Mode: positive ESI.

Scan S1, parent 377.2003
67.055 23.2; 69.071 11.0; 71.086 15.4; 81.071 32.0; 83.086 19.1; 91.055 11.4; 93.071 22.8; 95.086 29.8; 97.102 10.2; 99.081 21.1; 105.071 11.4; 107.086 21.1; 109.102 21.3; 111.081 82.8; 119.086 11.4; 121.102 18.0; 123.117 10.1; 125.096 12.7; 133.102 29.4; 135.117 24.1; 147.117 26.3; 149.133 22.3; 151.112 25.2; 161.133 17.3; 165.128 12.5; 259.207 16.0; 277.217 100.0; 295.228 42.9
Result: Ion formula probably C18H33O6S+. Another ion of the same compound would help confirm this. Confidence 0.72. Retention time: 18.0 min.
Peak assignments: m/z 67.055 C5H7+; m/z 69.071 C5H9+; m/z 71.086 C5H11+; m/z 81.071 C6H9+; m/z 83.086 C6H11+; m/z 91.055 C7H7+; m/z 93.071 C7H9+; m/z 95.086 C7H11+; m/z 97.102 C7H13+; m/z 99.081 C6H11O+; m/z 105.071 C8H9+; m/z 107.086 C8H11+; m/z 109.102 C8H13+; m/z 111.081 C7H11O+; m/z 119.086 C9H11+; m/z 121.102 C9H13+; m/z 123.117 C9H15+; m/z 125.096 C8H13O+; m/z 133.102 C10H13+; m/z 135.117 C10H15+; m/z 147.117 C11H15+; m/z 149.133 C11H17+; m/z 151.112 C10H15O+; m/z 161.133 C12H17+; m/z 165.128 C11H17O+; m/z 277.217 C18H29O2+ (H4O4S lost); m/z 295.228 C18H31O3+ (H2O3S lost)

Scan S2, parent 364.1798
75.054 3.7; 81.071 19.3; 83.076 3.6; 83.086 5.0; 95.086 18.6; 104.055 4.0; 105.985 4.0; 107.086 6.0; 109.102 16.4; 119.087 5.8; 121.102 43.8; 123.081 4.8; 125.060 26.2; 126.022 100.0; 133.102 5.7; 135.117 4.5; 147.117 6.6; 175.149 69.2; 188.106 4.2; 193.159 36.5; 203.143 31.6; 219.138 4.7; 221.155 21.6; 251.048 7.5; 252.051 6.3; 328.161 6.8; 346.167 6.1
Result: Ion formula probably C16H30NO6S+. Confidence 0.51. Retention time: 18.0 min.
Peak assignments: m/z 81.071 C6H9+; m/z 83.086 C6H11+; m/z 95.086 C7H11+; m/z 107.086 C8H11+; m/z 109.102 C8H13+; m/z 119.087 C9H11+; m/z 121.102 C9H13+; m/z 123.081 C8H11O+; m/z 125.060 C7H9O2+; m/z 126.022 C2H8NO3S+; m/z 133.102 C10H13+; m/z 135.117 C10H15+; m/z 147.117 C11H15+; m/z 175.149 C13H19+ (C3H11NO6S lost); m/z 193.159 C13H21O+ (C3H9NO5S lost); m/z 203.143 C14H19O+ (C2H11NO5S lost); m/z 221.155 C14H21O2+ (C2H9NO4S lost)

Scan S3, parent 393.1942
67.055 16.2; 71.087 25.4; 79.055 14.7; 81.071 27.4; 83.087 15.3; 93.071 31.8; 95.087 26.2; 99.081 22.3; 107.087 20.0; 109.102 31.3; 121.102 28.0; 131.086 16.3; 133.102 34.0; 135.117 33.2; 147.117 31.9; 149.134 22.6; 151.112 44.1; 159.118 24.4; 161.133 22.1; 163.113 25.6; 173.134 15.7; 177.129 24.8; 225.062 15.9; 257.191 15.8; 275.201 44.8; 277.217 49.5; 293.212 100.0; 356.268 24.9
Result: Small ions: 173.134 C13H17+, 163.113 C11H15O+, 161.133 C12H17+, 159.118 C12H15+, 149.134 C11H17+, 147.117 C11H15+, 135.117 C10H15+, 133.102 C10H13+, 131.086 C10H11+, 121.102 C9H13+, 109.102 C8H13+, 107.087 C8H11+, 99.081 C6H11O+, 95.087 C7H11+, 93.071 C7H9+, 83.087 C6H11+, 81.071 C6H9+, 79.055 C6H7+, 71.087 C5H11+, 67.055 C5H7+. Retention time: 18.1 min.

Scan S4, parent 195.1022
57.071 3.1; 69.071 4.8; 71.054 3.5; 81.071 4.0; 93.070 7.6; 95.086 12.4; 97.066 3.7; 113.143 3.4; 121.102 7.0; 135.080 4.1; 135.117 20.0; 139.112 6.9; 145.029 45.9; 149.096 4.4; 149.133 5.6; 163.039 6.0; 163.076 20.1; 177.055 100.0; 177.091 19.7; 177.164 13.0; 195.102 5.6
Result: Probably not a sample metabolite as such: calcium adduct ion, CaC5H19N2O3+. Confidence 0.53. Retention time: 18.1 min.

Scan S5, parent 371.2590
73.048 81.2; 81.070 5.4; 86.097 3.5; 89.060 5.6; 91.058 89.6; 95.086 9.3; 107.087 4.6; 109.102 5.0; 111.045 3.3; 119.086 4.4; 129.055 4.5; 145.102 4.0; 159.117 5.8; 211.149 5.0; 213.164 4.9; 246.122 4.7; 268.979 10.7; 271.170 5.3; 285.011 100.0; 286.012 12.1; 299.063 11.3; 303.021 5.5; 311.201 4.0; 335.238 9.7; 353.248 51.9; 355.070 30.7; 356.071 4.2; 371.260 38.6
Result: Composition C24H35O3+; not identified further. This scan alone may not settle the call. Some main peaks are unassigned, so the spectrum may be mixed. Retention time: 18.0 min.

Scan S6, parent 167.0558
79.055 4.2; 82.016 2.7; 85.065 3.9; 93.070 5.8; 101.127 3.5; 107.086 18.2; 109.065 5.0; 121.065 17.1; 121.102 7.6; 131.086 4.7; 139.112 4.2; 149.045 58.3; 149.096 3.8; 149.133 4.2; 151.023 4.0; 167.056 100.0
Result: Reads as siloxane background ion. Confidence 0.95. Retention time: 18.1 min.

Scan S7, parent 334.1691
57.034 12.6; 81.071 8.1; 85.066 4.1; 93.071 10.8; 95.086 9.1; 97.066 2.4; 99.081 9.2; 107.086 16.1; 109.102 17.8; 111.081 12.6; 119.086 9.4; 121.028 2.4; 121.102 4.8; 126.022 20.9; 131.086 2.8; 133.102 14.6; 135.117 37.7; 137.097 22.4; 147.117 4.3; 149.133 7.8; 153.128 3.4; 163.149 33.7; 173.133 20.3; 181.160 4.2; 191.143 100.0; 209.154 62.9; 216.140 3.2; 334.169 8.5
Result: C15H28NO5S+; most likely C15H27NO5S as [M+H]+. No structure assigned. Confidence 0.74. Retention time: 17.9 min.
Peak assignments: m/z 57.034 C3H5O+; m/z 81.071 C6H9+; m/z 85.066 C5H9O+; m/z 93.071 C7H9+; m/z 95.086 C7H11+; m/z 99.081 C6H11O+; m/z 107.086 C8H11+; m/z 109.102 C8H13+; m/z 111.081 C7H11O+; m/z 119.086 C9H11+; m/z 121.102 C9H13+; m/z 126.022 C2H8NO3S+; m/z 133.102 C10H13+; m/z 135.117 C10H15+ (C5H13NO5S lost); m/z 137.097 C9H13O+ (C6H15NO4S lost); m/z 147.117 C11H15+ (C4H13NO5S lost); m/z 149.133 C11H17+ (C4H11NO5S lost); m/z 163.149 C12H19+ (C3H9NO5S lost); m/z 173.133 C13H17+ (C2H11NO5S lost); m/z 181.160 C12H21O+ (C3H7NO4S lost); m/z 191.143 C13H19O+ (C2H9NO4S lost); m/z 209.154 C13H21O2+ (C2H7NO3S lost); m/z 334.169 precursor

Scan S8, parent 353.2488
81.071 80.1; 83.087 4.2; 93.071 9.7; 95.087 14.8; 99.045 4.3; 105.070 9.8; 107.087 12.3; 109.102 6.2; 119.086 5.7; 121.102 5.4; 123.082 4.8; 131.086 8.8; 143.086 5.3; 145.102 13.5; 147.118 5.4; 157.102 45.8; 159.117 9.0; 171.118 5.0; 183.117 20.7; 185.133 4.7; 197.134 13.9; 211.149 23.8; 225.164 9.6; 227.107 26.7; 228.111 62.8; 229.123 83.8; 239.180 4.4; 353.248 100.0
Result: C24H33O2+; most likely C24H36O4 as [M+H-2H2O]+. No structure assigned. Class: Steroids and steroid derivatives. Confidence 0.85. Retention time: 18.1 min.
Peak assignments: m/z 81.071 C6H9+; m/z 83.087 C6H11+; m/z 93.071 C7H9+; m/z 95.087 C7H11+; m/z 99.045 C5H7O2+; m/z 105.070 C8H9+; m/z 107.087 C8H11+; m/z 109.102 C8H13+; m/z 119.086 C9H11+; m/z 121.102 C9H13+; m/z 123.082 C8H11O+; m/z 131.086 C10H11+; m/z 143.086 C11H11+; m/z 145.102 C11H13+; m/z 147.118 C11H15+; m/z 157.102 C12H13+ (C12H20O2 lost); m/z 159.117 C12H15+ (C12H18O2 lost); m/z 171.118 C13H15+ (C11H18O2 lost); m/z 183.117 C14H15+ (C10H18O2 lost); m/z 185.133 C14H17+ (C10H16O2 lost); m/z 197.134 C15H17+ (C9H16O2 lost); m/z 211.149 C16H19+ (C8H14O2 lost); m/z 225.164 C17H21+ (C7H12O2 lost); m/z 227.107 C15H15O2+ (C9H18 lost); m/z 229.123 C15H17O2+ (C9H16 lost); m/z 239.180 C18H23+ (C6H10O2 lost); m/z 353.248 precursor

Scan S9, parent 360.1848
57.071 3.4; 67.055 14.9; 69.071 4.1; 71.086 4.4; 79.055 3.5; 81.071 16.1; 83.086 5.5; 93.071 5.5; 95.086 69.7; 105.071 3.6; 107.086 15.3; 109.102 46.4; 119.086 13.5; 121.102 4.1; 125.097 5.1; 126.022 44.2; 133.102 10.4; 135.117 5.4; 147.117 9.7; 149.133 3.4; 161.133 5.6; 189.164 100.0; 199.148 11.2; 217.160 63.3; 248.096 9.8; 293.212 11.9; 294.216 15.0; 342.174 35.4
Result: C17H30NO5S+; most likely C17H29NO5S as [M+H]+. No structure assigned. Confidence 0.74. Retention time: 17.9 min.
Peak assignments: m/z 67.055 C5H7+; m/z 69.071 C5H9+; m/z 71.086 C5H11+; m/z 81.071 C6H9+; m/z 83.086 C6H11+; m/z 93.071 C7H9+; m/z 95.086 C7H11+; m/z 107.086 C8H11+; m/z 109.102 C8H13+; m/z 119.086 C9H11+; m/z 121.102 C9H13+; m/z 125.097 C8H13O+; m/z 126.022 C2H8NO3S+; m/z 133.102 C10H13+; m/z 135.117 C10H15+; m/z 147.117 C11H15+; m/z 161.133 C12H17+ (C5H13NO5S lost); m/z 189.164 C14H21+ (C3H9NO5S lost); m/z 217.160 C15H21O+ (C2H9NO4S lost); m/z 248.096 C10H18NO4S+ (C7H12O lost); m/z 342.174 C17H28NO4S+ (H2O lost)

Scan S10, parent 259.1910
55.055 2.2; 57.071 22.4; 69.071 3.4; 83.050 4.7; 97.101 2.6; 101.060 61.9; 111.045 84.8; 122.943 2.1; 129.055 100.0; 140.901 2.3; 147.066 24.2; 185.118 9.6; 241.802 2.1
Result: [M+H]+ of C14H26O4; probably Mono(2-ethylhexyl) adipate, CCCCC(CC)COC(=O)CCCCC(=O)O or a near isomer. Class: Fatty Acyls. Confidence 0.82. Retention time: 18.1 min.
Candidates for C14H26O4 [M+H]+, with the chance of each: Mono(2-ethylhexyl) adipate, CCCCC(CC)COC(=O)CCCCC(=O)O 40%; Diisobutyl adipate, CC(C)COC(=O)CCCCC(=O)OCC(C)C 4%; something else 56%
Peak assignments: m/z 57.071 C4H9+; m/z 83.050 C5H7O+ (C9H20O3 lost); m/z 101.060 C5H9O2+ (C9H18O2 lost); m/z 111.045 C6H7O2+ (C8H20O2 lost); m/z 129.055 C6H9O3+ (C8H18O lost); m/z 147.066 C6H11O4+ (C8H16 lost); m/z 185.118 C10H17O3+ (C4H10O lost)

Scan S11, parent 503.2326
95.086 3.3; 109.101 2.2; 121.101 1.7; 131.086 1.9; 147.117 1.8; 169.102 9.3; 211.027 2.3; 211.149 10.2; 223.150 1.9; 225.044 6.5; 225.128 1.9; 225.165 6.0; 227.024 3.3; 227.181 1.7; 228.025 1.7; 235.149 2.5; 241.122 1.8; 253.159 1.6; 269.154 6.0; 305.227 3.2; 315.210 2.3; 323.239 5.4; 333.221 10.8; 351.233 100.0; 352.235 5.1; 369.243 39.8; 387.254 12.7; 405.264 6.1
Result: Ranked ion formulas (unconfirmed): C24H41O7P2+ (93% of fragment height). The first would be C24H40O7P2 as [M+H]+. Under C24H41O7P2+: peaks explained: 387.254 C24H35O4+, 333.221 C17H34O4P+, 323.239 C23H31O+, 269.154 C18H21O2+, 225.165 C17H21+, 225.044 C7H15O4P2+, 211.149 C16H19+, 169.102 C13H13+. Retention time: 18.1 min.

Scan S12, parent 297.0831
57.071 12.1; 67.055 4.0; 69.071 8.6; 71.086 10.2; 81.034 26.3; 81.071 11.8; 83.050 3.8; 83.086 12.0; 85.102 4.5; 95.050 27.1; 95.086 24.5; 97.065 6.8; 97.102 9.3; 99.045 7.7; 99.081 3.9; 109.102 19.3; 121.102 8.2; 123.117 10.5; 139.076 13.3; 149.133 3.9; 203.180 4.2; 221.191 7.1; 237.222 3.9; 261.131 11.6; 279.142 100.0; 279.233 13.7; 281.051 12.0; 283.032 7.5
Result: Small ions: 99.045 C5H7O2+, 97.065 C6H9O+, 95.086 C7H11+, 95.050 C6H7O+, 83.086 C6H11+, 81.071 C6H9+, 81.034 C5H5O+, 71.086 C5H11+, 69.071 C5H9+, 57.071 C4H9+. Retention time: 18.0 min.

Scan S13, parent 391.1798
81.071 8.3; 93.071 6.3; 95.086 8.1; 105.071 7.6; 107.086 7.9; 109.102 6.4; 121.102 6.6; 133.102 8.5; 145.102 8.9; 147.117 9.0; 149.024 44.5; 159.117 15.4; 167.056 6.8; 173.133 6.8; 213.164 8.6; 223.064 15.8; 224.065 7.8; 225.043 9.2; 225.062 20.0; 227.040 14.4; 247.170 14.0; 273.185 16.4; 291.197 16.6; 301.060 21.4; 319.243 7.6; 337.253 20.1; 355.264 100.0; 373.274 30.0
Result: Small ions: 173.133 C13H17+, 159.117 C12H15+, 147.117 C11H15+, 145.102 C11H13+, 133.102 C10H13+, 121.102 C9H13+, 109.102 C8H13+, 107.086 C8H11+, 105.071 C8H9+, 95.086 C7H11+, 93.071 C7H9+, 81.071 C6H9+. Retention time: 17.9 min.

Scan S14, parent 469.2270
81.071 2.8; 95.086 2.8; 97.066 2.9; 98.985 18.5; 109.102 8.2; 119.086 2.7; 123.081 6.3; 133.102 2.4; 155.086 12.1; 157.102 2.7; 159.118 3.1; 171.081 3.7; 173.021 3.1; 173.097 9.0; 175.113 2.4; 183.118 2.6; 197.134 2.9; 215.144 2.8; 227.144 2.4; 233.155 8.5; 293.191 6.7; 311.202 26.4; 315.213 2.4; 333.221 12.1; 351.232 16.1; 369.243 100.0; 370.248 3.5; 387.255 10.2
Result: Small ions: 155.086 C12H11+, 109.102 C8H13+. Retention time: 18.1 min.

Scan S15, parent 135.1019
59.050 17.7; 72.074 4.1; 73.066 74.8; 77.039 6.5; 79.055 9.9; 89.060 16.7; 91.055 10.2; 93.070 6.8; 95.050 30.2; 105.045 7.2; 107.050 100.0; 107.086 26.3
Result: Composition C6H15O3+; not identified further. Retention time: 18.1 min.

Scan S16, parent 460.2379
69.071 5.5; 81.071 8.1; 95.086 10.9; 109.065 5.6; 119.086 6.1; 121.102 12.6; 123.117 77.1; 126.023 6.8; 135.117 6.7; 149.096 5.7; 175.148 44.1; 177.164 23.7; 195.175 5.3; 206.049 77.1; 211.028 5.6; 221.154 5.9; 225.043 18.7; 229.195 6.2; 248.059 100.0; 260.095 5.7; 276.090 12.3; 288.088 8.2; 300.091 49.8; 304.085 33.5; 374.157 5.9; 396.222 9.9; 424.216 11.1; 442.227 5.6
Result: Small ions: 135.117 C10H15+, 123.117 C9H15+, 121.102 C9H13+, 119.086 C9H11+, 95.086 C7H11+, 81.071 C6H9+, 69.071 C5H9+. Ranked ion formulas (unconfirmed): C22H38NO7S+ (93% of fragment height). Retention time: 18.2 min.

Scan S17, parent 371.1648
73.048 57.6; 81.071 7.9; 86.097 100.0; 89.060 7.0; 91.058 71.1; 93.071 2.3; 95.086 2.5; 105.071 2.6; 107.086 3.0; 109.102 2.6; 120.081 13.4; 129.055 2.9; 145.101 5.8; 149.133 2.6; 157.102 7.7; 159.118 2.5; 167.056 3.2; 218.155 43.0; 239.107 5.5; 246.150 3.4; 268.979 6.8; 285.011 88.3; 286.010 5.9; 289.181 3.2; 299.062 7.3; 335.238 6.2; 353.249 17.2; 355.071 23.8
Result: Probably not a sample metabolite as such: iron adduct ion, FeC16H31N2O4+. Confidence 0.86. Retention time: 18.1 min.

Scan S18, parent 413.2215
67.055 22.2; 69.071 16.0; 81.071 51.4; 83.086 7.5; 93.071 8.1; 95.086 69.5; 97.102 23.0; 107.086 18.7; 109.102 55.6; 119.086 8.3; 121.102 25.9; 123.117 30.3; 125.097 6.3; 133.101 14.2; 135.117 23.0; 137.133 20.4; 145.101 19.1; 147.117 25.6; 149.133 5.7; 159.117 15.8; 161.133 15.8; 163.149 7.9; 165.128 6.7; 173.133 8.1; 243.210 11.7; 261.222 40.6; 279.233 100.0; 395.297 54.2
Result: Small ions: 173.133 C13H17+, 163.149 C12H19+, 161.133 C12H17+, 159.117 C12H15+, 149.133 C11H17+, 147.117 C11H15+, 145.101 C11H13+, 137.133 C10H17+, 135.117 C10H15+, 133.101 C10H13+, 125.097 C8H13O+, 123.117 C9H15+, 121.102 C9H13+, 119.086 C9H11+, 109.102 C8H13+, 107.086 C8H11+, 97.102 C7H13+, 95.086 C7H11+, 93.071 C7H9+, 83.086 C6H11+, 81.071 C6H9+, 69.071 C5H9+, 67.055 C5H7+. Retention time: 18.1 min.

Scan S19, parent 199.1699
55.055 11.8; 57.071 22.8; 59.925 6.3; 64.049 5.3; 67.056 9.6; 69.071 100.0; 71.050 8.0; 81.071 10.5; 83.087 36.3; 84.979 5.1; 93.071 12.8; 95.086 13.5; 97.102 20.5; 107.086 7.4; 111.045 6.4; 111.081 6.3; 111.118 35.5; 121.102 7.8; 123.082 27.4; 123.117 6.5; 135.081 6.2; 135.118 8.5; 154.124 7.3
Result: C12H23O2+; most likely C12H22O2 as [M+H]+. No structure assigned. Confidence 0.71. Retention time: 17.9 min.
Peak assignments: m/z 55.055 C4H7+ (C8H16O2 lost); m/z 57.071 C4H9+ (C8H14O2 lost); m/z 67.056 C5H7+ (C7H16O2 lost); m/z 69.071 C5H9+ (C7H14O2 lost); m/z 71.050 C4H7O+ (C8H16O lost); m/z 81.071 C6H9+ (C6H14O2 lost); m/z 83.087 C6H11+ (C6H12O2 lost); m/z 93.071 C7H9+ (C5H14O2 lost); m/z 95.086 C7H11+ (C5H12O2 lost); m/z 97.102 C7H13+ (C5H10O2 lost); m/z 107.086 C8H11+ (C4H12O2 lost); m/z 111.081 C7H11O+ (C5H12O lost); m/z 111.118 C8H15+ (C4H8O2 lost); m/z 121.102 C9H13+ (C3H10O2 lost); m/z 123.117 C9H15+ (C3H8O2 lost); m/z 135.118 C10H15+ (C2H8O2 lost)

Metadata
Sample origin: Mus musculus
Acquired on: Q-Exactive
Preparation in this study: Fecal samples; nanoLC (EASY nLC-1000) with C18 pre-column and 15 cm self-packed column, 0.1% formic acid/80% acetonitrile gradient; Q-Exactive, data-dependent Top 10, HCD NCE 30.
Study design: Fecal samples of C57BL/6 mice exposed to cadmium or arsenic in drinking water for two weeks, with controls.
Sample metadata: time: 2 weeks exposure; medium: drinking water; material: feces; method: nanoLC Q-Exactive positive DDA; strain: C57BL/6
Dataset: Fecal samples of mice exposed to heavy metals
